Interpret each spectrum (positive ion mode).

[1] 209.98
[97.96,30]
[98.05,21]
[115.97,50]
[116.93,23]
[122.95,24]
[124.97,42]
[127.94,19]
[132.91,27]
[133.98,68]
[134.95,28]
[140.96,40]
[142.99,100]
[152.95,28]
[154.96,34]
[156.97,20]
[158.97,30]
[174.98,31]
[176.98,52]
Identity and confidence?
Reads as inorganic or metal-containing ion. (p = 0.65). Retention time: 1.1 min.

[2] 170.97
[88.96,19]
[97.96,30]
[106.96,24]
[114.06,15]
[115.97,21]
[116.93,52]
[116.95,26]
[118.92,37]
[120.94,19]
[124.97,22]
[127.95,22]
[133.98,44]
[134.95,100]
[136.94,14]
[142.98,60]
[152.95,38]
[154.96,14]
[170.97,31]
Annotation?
Reads as inorganic or metal-containing ion. (p = 0.65). Retention time: 1.2 min.

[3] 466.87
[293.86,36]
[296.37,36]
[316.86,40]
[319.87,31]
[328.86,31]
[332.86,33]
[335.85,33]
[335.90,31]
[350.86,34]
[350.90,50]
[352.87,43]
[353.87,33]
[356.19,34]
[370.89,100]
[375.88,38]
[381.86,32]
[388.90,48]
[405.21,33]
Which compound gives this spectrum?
Reads as inorganic or metal-containing ion. (p = 0.65). Retention time: 1.2 min.

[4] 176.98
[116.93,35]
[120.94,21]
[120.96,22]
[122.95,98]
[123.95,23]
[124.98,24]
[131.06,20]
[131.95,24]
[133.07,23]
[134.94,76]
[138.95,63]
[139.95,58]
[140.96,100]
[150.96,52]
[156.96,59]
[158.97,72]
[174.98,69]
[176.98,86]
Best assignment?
Reads as inorganic or metal-containing ion. (p = 0.80). Retention time: 1.2 min.

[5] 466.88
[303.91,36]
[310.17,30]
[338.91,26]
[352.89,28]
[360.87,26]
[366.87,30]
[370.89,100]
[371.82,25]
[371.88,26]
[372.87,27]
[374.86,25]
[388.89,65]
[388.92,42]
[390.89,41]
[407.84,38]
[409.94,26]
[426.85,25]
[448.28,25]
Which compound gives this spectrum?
Reads as inorganic or metal-containing ion. (p = 0.65). Retention time: 1.2 min.

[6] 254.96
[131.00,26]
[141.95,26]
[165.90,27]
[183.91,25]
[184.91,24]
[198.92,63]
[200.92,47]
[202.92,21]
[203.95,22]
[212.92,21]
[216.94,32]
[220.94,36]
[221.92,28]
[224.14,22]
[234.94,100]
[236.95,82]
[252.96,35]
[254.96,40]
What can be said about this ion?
Reads as inorganic or metal-containing ion. (p = 0.65). Retention time: 1.2 min.

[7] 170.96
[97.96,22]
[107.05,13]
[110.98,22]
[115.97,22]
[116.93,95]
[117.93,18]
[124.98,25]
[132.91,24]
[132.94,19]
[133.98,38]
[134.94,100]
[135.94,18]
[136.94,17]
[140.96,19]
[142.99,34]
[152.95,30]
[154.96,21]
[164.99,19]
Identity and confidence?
Reads as inorganic or metal-containing ion. (p = 0.80). Retention time: 1.2 min.

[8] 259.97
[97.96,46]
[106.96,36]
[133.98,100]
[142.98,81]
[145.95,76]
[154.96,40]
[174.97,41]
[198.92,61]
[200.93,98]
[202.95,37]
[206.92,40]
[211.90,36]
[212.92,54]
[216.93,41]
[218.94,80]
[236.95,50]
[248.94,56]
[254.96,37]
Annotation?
Reads as inorganic or metal-containing ion. (p = 0.65). Retention time: 1.2 min.

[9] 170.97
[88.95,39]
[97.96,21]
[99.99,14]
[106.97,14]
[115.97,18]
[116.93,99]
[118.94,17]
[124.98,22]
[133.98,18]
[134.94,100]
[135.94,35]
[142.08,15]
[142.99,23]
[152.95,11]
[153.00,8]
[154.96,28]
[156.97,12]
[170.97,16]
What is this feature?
Reads as inorganic or metal-containing ion. (p = 0.80). Retention time: 1.2 min.

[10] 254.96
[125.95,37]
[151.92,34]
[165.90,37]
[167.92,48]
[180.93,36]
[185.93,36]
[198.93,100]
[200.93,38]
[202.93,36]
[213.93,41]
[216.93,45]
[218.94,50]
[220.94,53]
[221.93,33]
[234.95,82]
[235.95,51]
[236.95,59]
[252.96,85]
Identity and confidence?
Reads as inorganic or metal-containing ion. (p = 0.65). Retention time: 1.2 min.

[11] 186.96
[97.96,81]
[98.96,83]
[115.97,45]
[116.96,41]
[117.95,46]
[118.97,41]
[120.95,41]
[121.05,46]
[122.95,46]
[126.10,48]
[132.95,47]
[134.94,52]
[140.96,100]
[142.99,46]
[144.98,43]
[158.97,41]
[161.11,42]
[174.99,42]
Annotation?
Reads as inorganic or metal-containing ion. (p = 0.65). Retention time: 1.3 min.

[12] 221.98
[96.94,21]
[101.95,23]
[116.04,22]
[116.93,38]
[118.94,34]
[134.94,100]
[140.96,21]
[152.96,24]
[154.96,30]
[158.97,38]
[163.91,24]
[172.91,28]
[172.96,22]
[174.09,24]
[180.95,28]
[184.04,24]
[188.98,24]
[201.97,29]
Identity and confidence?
Reads as inorganic or metal-containing ion. (p = 0.65). Retention time: 1.3 min.

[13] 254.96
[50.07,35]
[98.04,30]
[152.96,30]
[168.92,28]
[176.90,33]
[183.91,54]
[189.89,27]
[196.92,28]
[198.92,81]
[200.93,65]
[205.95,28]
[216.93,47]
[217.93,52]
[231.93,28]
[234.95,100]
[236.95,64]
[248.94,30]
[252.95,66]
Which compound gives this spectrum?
Reads as inorganic or metal-containing ion. (p = 0.65). Retention time: 1.3 min.

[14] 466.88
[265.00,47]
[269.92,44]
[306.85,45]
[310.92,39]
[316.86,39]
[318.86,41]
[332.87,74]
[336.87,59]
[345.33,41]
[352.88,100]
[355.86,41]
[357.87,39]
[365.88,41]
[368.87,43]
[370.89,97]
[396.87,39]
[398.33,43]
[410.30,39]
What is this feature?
Reads as inorganic or metal-containing ion. (p = 0.65). Retention time: 1.3 min.

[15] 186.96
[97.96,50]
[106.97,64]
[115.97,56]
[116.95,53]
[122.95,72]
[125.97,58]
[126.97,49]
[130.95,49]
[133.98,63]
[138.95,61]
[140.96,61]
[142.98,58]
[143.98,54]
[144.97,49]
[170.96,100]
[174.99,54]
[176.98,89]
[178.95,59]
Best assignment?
Reads as inorganic or metal-containing ion. (p = 0.65). Retention time: 1.4 min.

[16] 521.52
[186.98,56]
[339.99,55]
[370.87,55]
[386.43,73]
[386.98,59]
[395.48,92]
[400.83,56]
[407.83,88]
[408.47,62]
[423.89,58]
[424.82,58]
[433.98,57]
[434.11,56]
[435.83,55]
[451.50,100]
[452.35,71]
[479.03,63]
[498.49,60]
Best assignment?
Reads as inorganic or metal-containing ion. (p = 0.65). Retention time: 1.4 min.

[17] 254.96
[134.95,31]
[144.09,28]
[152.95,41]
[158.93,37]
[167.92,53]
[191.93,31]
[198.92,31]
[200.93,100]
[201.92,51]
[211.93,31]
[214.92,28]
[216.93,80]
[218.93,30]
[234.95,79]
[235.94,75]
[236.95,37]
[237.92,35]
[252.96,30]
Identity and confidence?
Reads as inorganic or metal-containing ion. (p = 0.65). Retention time: 1.4 min.

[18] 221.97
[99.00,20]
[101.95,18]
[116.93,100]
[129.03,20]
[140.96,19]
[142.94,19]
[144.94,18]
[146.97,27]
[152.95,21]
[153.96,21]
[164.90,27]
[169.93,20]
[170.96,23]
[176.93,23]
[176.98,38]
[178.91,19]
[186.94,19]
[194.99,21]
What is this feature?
Reads as inorganic or metal-containing ion. (p = 0.65). Retention time: 1.4 min.

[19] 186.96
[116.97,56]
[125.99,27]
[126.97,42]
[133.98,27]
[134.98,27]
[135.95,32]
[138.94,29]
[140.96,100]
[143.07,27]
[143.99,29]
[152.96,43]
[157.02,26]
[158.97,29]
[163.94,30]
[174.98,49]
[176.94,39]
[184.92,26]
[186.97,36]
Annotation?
Reads as inorganic or metal-containing ion. (p = 0.65). Retention time: 1.4 min.

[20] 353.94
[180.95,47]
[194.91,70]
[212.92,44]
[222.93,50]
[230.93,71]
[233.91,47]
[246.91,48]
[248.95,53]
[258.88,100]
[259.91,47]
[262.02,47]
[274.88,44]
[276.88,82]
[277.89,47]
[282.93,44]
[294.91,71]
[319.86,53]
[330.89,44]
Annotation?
Reads as inorganic or metal-containing ion. (p = 0.65). Retention time: 1.5 min.

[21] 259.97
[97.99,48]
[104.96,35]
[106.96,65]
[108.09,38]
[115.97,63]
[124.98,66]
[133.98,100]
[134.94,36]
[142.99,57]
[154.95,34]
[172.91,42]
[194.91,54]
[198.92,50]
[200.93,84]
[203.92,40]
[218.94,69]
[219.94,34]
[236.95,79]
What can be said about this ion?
Reads as inorganic or metal-containing ion. (p = 0.65). Retention time: 1.5 min.

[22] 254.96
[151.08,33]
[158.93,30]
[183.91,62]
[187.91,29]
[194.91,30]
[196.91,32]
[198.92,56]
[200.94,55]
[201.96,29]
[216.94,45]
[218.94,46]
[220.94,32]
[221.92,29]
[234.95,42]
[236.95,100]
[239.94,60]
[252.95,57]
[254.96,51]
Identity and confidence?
Reads as inorganic or metal-containing ion. (p = 0.65). Retention time: 1.5 min.

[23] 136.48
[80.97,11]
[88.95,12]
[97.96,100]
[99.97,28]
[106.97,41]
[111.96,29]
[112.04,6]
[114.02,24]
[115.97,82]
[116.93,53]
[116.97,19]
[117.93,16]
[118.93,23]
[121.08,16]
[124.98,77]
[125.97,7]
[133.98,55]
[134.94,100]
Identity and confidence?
Reads as inorganic or metal-containing ion. (p = 0.80). Retention time: 1.5 min.

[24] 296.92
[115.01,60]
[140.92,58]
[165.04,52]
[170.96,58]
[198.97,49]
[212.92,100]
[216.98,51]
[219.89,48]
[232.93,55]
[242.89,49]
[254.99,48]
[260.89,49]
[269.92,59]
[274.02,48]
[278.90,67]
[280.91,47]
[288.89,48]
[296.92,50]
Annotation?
Reads as inorganic or metal-containing ion. (p = 0.65). Retention time: 1.5 min.

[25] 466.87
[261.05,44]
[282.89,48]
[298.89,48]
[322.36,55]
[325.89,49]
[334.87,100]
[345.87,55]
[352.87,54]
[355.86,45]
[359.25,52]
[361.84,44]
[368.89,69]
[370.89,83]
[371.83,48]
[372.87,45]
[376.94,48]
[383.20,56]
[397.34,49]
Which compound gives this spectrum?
Reads as inorganic or metal-containing ion. (p = 0.65). Retention time: 1.5 min.
